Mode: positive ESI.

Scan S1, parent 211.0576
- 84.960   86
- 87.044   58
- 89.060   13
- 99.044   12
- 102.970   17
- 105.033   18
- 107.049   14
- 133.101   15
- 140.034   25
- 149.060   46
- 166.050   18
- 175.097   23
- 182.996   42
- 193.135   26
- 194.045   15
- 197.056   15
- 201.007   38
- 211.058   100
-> Fragments with one fitting formula: 140.034 C6H6NO3+, 99.044 C5H7O2+, 89.060 C4H9O2+, 87.044 C4H7O2+. tR 62 s.

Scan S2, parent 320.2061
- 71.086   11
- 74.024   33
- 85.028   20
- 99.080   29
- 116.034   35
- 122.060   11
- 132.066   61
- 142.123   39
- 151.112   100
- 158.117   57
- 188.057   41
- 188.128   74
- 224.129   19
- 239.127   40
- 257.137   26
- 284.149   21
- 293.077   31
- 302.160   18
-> Tentative composition C15H30NO6+. tR 59 s.
Assigned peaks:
  71.086 C5H11+
  74.024 C2H4NO2+
  85.028 C4H5O2+
  99.080 C6H11O+
  116.034 C4H6NO3+
  122.060 C7H8NO+ (loss of C8H22O5)
  132.066 C5H10NO3+ (loss of C10H20O3)
  142.123 C8H16NO+ (loss of C7H14O5)
  151.112 C10H15O+ (loss of C5H15NO5)
  158.117 C8H16NO2+ (loss of C7H14O4)
  188.128 C9H18NO3+ (loss of C6H12O3)
  224.129 C12H18NO3+ (loss of C3H12O3)
  239.127 C13H19O4+ (loss of C2H11NO2)
  257.137 C13H21O5+ (loss of C2H9NO)

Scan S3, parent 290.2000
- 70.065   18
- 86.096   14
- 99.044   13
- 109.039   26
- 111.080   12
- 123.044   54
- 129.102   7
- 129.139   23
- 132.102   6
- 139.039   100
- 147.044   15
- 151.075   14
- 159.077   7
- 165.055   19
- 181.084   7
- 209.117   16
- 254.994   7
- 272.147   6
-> Fragments with one fitting formula: 129.139 C7H17N2+, 129.102 C6H13N2O+, 86.096 C5H12N+, 70.065 C4H8N+. tR 62 s.

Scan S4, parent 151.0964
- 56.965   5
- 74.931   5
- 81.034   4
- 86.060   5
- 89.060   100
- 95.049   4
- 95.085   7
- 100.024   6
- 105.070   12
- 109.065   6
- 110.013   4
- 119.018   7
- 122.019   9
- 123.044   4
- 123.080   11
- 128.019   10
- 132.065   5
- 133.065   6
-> [M+H]+ of C6H14O4; best candidate, uncertain: Triethylene glycol, OCCOCCOCCO. tR 64 s.
Assigned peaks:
  89.060 C4H9O2+ (loss of C2H6O2)
Structure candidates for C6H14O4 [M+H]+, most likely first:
  53% Triethylene glycol, OCCOCCOCCO
  47% not listed

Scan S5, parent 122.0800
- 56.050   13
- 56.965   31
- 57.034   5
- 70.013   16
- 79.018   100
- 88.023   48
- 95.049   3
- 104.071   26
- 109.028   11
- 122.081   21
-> Precursor loses H2O to 104.071. Fragments with one fitting formula: 104.071 C4H10NO2+, 56.050 C3H6N+. tR 60 s.

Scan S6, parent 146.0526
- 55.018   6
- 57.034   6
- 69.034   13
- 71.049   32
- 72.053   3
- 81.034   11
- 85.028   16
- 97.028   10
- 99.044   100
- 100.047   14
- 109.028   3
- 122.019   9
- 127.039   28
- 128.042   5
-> The ion is C6H9O4+. The selected precursor is its M+1 isotope peak. tR 60 s.

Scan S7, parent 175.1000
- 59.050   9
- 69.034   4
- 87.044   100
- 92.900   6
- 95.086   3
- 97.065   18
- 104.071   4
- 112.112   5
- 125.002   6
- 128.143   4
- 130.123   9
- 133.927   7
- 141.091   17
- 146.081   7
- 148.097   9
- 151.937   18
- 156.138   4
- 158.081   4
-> Not annotated. tR 60 s.

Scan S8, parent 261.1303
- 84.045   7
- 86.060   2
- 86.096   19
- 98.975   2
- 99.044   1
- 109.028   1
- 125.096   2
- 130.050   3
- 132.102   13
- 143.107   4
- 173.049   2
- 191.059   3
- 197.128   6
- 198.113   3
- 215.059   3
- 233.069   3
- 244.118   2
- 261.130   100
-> Fragments with one fitting formula: 132.102 C6H14NO2+, 86.096 C5H12N+, 86.060 C4H8NO+, 84.045 C4H6NO+. tR 61 s.

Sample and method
Source given for the study: environmental samples
Acquired on: Q Exactive
Preparation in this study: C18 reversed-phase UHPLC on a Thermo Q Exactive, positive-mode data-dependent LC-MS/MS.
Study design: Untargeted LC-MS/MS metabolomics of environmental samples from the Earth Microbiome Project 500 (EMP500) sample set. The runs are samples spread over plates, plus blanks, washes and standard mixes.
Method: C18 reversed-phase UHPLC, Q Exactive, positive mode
Title: EMP 500 Metabolomics
